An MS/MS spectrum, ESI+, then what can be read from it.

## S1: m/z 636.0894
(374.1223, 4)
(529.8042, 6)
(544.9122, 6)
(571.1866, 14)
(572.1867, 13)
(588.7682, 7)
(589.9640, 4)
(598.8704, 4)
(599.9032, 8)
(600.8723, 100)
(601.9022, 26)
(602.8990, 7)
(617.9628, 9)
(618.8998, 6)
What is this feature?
Reads as inorganic or metal-containing ion. Estimated probability 0.65. RT = 4.2 min

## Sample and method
Sample origin: Fungi
Mass spectrometer: amaZon X
Preparation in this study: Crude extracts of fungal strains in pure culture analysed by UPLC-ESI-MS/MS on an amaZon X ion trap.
Material: crude extract of pure fungal culture
Setting: root endosphere isolate
Method: UPLC-ESI-MS/MS, amaZon X
Study: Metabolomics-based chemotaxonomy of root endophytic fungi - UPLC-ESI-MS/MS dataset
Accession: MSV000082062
